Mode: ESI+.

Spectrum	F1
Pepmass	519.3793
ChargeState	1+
[519.378 74.66] "C30H51N2O5+ (precursor)"
[501.369 80.62] "C30H49N2O4+ (loss of H2O)"
[483.357 100.00] "C30H47N2O3+ (loss of 2 H2O)"
[449.184 7.35]
[397.780 6.84]
[345.927 7.10]
[337.253 77.73]
[319.243 22.99]
[227.144 7.56] "C16H19O+"
[209.132 8.53] "C16H17+"
[147.113 69.24] "C6H15N2O2+"
[137.882 6.57]
[130.087 27.54] "C6H12NO2+"
[129.102 71.53] "C6H13N2O+"
[92.104 6.50]
[84.081 51.37] "C5H10N+"
Result: [M+H-H2O]+ of C30H52N2O6; a weak lead is Lys-CA, CC(CCC(=O)NC(CCCCN)C(=O)O)C1CCC2C3C(O)CC4CC(O)CCC4(C)C3CC(O)C12C or something close to it. Observed at 4.3 min.
Ranked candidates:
- Lys-CA, CC(CCC(=O)NC(CCCCN)C(=O)O)C1CCC2C3C(O)CC4CC(O)CCC4(C)C3CC(O)C12C as [M+H-H2O]+ 0.22
- CC(CCC(=O)NC(CCCCN)C(=O)O)C12CCC3C4C(O)CC5CC(O)CCC5(C)C4CCC31C2 as [M+H]+ 0.05
- Lys-bMCA, CC(CCC(=O)NC(CCCCN)C(=O)O)C1CCC2C3C(O)C(O)C4CC(O)CCC4(C)C3CCC12C as [M+H-H2O]+ (in silico) 0.04
- none of these 0.69

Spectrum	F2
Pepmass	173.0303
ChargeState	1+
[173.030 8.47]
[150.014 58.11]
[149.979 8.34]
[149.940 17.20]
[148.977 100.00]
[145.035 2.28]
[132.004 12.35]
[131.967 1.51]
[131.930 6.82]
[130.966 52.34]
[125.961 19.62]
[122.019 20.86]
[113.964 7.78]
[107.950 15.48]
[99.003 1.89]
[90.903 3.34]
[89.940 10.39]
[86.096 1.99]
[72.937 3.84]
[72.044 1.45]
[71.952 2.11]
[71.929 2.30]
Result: Reads as inorganic or metal-containing ion. Observed at 4.4 min.

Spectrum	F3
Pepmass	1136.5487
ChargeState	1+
[439.358 46.68] "C30H47O2+"
[393.352 24.16] "C29H45+"
[261.185 34.94] "C17H25O2+"
[247.169 36.11] "C16H23O2+"
[245.029 17.55] "C9H9O8+"
[217.194 18.57] "C16H25+"
[205.195 78.86] "C15H25+"
[203.179 64.50] "C15H23+"
[201.164 48.90] "C15H21+"
[191.179 77.54] "C14H23+"
[189.164 47.53] "C14H21+"
[163.148 18.09] "C12H19+"
[159.029 48.88] "C6H7O5+"
[149.133 29.08] "C11H17+"
[141.018 100.00] "C6H5O4+"
[137.133 19.60] "C10H17+"
[135.116 16.64] "C10H15+"
[123.117 16.72] "C9H15+"
[121.101 19.57] "C9H13+"
[109.101 22.62] "C8H13+"
[95.085 25.39] "C7H11+"
[85.028 30.40] "C4H5O2+"
Result: Likely Achyranthoside D, CC1(C)CCC2(C(=O)OC3OC(CO)C(O)C(O)C3O)CCC3(C)C(=CCC4C5(C)CCC(OC6OC(C(=O)O)C(O)C(OC(OCC(=O)O)C(O)C(=O)O)C6OC6OC(CO)C(O)C(O)C6O)C(C)(C)C5CCC43C)C2C1 or a close isomer (C53H82O25, [M+NH4]+). Observed at 4.6 min.
Ranked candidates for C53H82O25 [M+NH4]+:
- Achyranthoside D, CC1(C)CCC2(C(=O)OC3OC(CO)C(O)C(O)C3O)CCC3(C)C(=CCC4C5(C)CCC(OC6OC(C(=O)O)C(O)C(OC(OCC(=O)O)C(O)C(=O)O)C6OC6OC(CO)C(O)C(O)C6O)C(C)(C)C5CCC43C)C2C1 0.47
- none of these 0.53

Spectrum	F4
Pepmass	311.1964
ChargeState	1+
[311.197 100.00] "C16H27N2O4+ (precursor)"
[293.186 37.28] "C16H25N2O3+ (loss of H2O)"
[288.929 8.34]
[281.186 15.98] "C15H25N2O3+ (loss of CH2O)"
[255.169 5.24]
[246.100 4.12]
[223.144 23.02] "C12H19N2O2+ (loss of C4H8O2)"
[138.128 5.46] "C9H16N+"
[110.943 3.78]
[93.022 3.98] "C5H3NO+•"
[71.057 3.46]
Result: Ion C16H27N2O4+, likely [M+H]+ of C16H26N2O4; structure open. Observed at 4.7 min.

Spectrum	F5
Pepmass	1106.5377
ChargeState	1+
[439.356 43.16] "C30H47O2+"
[393.352 32.59] "C29H45+"
[261.186 34.55]
[247.169 24.16] "C16H23O2+"
[235.170 15.23] "C15H23O2+"
[217.195 30.79] "C16H25+"
[215.179 12.68] "C16H23+"
[205.195 91.80] "C15H25+"
[203.180 91.60] "C15H23+"
[201.163 51.37] "C15H21+"
[191.180 81.40] "C14H23+"
[189.164 40.28] "C14H21+"
[177.164 17.11] "C13H21+"
[159.029 49.46] "C6H7O5+"
[149.133 28.88] "C11H17+"
[141.018 100.00] "C6H5O4+"
[135.117 14.67] "C10H15+"
[123.117 23.55] "C9H15+"
[109.101 27.83] "C8H13+"
[97.029 23.10] "C5H5O2+"
[95.085 31.13] "C7H11+"
[85.029 16.86] "C4H5O2+"
Result: [M+NH4]+ of C52H80O24; a weak lead is CC1(C)CCC2(C(=O)OC3OC(CO)C(O)C(O)C3O)CCC3(C)C(=CCC4C5(C)CCC(OC6OC(C(=O)O)C(O)C(OC(OCC(=O)O)C(OC7OCC(O)C(O)C7O)C(=O)O)C6O)C(C)(C)C5CCC43C)C2C1 or something close to it. Observed at 4.7 min.
Ranked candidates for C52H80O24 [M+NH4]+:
- CC1(C)CCC2(C(=O)OC3OC(CO)C(O)C(O)C3O)CCC3(C)C(=CCC4C5(C)CCC(OC6OC(C(=O)O)C(O)C(OC(OCC(=O)O)C(OC7OCC(O)C(O)C7O)C(=O)O)C6O)C(C)(C)C5CCC43C)C2C1 0.10
- none of these 0.90

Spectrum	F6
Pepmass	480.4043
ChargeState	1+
[480.405 100.00] "C29H54NO4+ (precursor)"
[463.398 14.48]
[462.394 89.65] "C29H52NO3+ (loss of H2O)"
[444.382 12.78]
[426.334 3.99]
[351.310 2.02]
[94.059 1.85]
[58.066 2.40]
Result: Tentative composition C29H54NO4+. Observed at 4.8 min.

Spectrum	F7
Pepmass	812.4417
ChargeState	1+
[439.357 43.41] "C30H47O2+"
[393.351 32.76] "C29H45+"
[261.185 33.08] "C17H25O2+"
[247.169 39.79] "C16H23O2+"
[235.169 16.74] "C15H23O2+"
[217.195 25.90] "C16H25+"
[215.179 15.39] "C16H23+"
[205.195 100.00] "C15H25+"
[203.179 90.77] "C15H23+"
[201.164 65.53] "C15H21+"
[191.179 92.19] "C14H23+"
[189.164 50.00] "C14H21+"
[177.164 20.75] "C13H21+"
[159.029 23.79] "C6H7O5+"
[149.133 41.75] "C11H17+"
[141.018 36.08] "C6H5O4+"
[137.133 28.59] "C10H17+"
[135.117 25.34] "C10H15+"
[123.117 27.15] "C9H15+"
[121.101 23.52] "C9H13+"
[109.101 34.33] "C8H13+"
[95.086 45.12] "C7H11+"
Result: [M+NH4]+ of C41H62O15; a weak lead is Betavulgaroside IV, CC1(C)CCC2(C(=O)O)CCC3(C)C(=CCC4C5(C)CCC(OC6OC(C(=O)O)C(O)C(OC(OCC(=O)O)C(O)C(=O)O)C6O)C(C)(C)C5CCC43C)C2C1 or something close to it. Observed at 4.9 min.
Ranked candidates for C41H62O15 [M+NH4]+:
- Betavulgaroside IV, CC1(C)CCC2(C(=O)O)CCC3(C)C(=CCC4C5(C)CCC(OC6OC(C(=O)O)C(O)C(OC(OCC(=O)O)C(O)C(=O)O)C6O)C(C)(C)C5CCC43C)C2C1 0.26
- CC1C(OC2OC(C(=O)O)C(O)C(O)C2OC2OC(C(=O)O)C(O)C(O)C2O)CCC2(C)C1CCC1(C)C2CC=C2C3CC(C)(C(=O)O)CCC3(C)CCC21C 0.07
- none of these 0.67

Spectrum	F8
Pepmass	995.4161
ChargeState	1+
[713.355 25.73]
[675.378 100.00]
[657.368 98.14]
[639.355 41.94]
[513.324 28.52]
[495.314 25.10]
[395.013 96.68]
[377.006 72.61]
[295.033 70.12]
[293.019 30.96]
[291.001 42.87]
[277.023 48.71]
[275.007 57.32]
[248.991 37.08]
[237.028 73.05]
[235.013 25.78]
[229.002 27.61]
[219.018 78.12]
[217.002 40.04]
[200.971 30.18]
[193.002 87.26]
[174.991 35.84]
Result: Unknown. Observed at 4.9 min.

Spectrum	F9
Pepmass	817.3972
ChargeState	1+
[379.049 5.06] "C11H16NaO13+"
[362.040 3.33]
[361.038 100.00] "C11H14NaO12+"
[259.042 3.96]
[241.032 12.95] "C8H10NaO7+"
[217.032 1.77]
[203.016 57.18] "C5H8NaO7+"
[199.021 7.46] "C6H8NaO6+"
[185.006 4.12] "C5H6NaO6+"
[181.011 7.00] "C6H6NaO5+"
[127.000 6.01] "C3H4NaO4+"
[99.005 19.37] "C2H4NaO3+"
[95.086 1.25]
Result: [M+Na]+ of C41H62O15; a weak lead is Betavulgaroside IV, CC1(C)CCC2(C(=O)O)CCC3(C)C(=CCC4C5(C)CCC(OC6OC(C(=O)O)C(O)C(OC(OCC(=O)O)C(O)C(=O)O)C6O)C(C)(C)C5CCC43C)C2C1 or something close to it. Observed at 4.9 min.
Ranked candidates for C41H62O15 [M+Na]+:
- Betavulgaroside IV, CC1(C)CCC2(C(=O)O)CCC3(C)C(=CCC4C5(C)CCC(OC6OC(C(=O)O)C(O)C(OC(OCC(=O)O)C(O)C(=O)O)C6O)C(C)(C)C5CCC43C)C2C1 0.42
- none of these 0.58

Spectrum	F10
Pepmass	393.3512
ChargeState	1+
[393.351 100.00] "C29H45+ (precursor)"
[255.210 19.09] "C19H27+"
[243.210 8.03] "C18H27+"
[241.195 8.09] "C18H25+"
[215.179 19.24] "C16H23+"
[213.164 22.34] "C16H21+"
[203.180 41.33] "C15H23+"
[201.164 22.16] "C15H21+"
[189.163 20.76] "C14H21+"
[187.149 28.00] "C14H19+"
[177.163 26.20] "C13H21+"
[175.149 33.86] "C13H19+"
[163.148 24.58] "C12H19+"
[155.010 8.13]
[149.132 34.67] "C11H17+"
[137.132 23.99] "C10H17+"
[123.117 16.75] "C9H15+"
[121.101 12.77] "C9H13+"
[119.085 12.76] "C9H11+"
[109.101 23.73] "C8H13+"
[95.086 34.86] "C7H11+"
[81.070 21.12] "C6H9+"
Result: Tentative composition C29H45+. Observed at 4.9 min.

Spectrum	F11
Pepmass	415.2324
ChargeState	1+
[415.233 6.14] "C21H35O8+ (precursor)"
[397.269 21.52]
[327.227 9.70]
[311.196 8.86]
[289.807 5.46]
[241.156 8.37]
[227.128 8.58] "C12H19O4+"
[189.112 53.47] "C9H17O4+"
[162.965 5.36]
[146.143 5.85]
[125.096 100.00] "C8H13O+"
[107.086 9.50] "C8H11+"
[97.101 56.40] "C7H13+"
[83.085 12.96] "C6H11+"
[77.954 5.46]
[67.055 6.73] "C5H7+"
Result: Composition C21H35O8+; not identified further. A better scan would help confirm this. Observed at 5.1 min.

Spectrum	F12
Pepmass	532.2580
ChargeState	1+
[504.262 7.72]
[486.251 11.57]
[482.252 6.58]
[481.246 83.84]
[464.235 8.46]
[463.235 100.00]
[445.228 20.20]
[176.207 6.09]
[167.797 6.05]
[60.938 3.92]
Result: Tentative formulas, best first: C25H42NO9S+ (score 0.25, explains 77%). Observed at 5.3 min.

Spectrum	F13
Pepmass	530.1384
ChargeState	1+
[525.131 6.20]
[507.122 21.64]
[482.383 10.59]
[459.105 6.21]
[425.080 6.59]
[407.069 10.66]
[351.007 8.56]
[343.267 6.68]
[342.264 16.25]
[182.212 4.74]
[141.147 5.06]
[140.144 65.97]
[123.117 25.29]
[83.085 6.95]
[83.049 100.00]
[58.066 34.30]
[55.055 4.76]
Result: Fragments with one fitting formula: 140.144 C9H18N+, 123.117 C9H15+, 83.085 C6H11+, 83.049 C5H7O+, 58.066 C3H8N+. Tentative formulas, best first: C36H20NO4+ (score 0.21, explains 63%); C17H29N3O14P+ (score 0.12, explains 68%). Observed at 5.3 min.

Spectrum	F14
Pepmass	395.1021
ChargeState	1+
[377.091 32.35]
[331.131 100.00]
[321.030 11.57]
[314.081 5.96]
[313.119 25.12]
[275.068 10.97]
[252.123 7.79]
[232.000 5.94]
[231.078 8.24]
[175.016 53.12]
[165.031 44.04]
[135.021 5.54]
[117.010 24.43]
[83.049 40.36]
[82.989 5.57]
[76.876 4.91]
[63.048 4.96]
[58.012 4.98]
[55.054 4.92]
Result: Precursor loses H2O to 377.091. Fragments with one fitting formula: 83.049 C5H7O+. Tentative formulas, best first: C21H21ClNaO4+ (score 0.10, explains 77%). Observed at 5.3 min.

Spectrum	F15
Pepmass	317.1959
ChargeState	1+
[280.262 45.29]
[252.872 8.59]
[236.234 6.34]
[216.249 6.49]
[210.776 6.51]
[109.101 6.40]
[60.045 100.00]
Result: Fragments with one fitting formula: 109.101 C8H13+, 60.045 C2H6NO+. Observed at 5.4 min.

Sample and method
Study organism: Mammalia
MS platform: Q Exactive
Preparation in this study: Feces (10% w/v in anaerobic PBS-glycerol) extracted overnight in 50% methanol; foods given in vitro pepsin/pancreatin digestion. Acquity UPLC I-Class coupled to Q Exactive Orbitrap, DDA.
Extract: 50% methanol
Method: LC-MS/MS, Q Exactive, DDA
Material: in vitro digested food
Study: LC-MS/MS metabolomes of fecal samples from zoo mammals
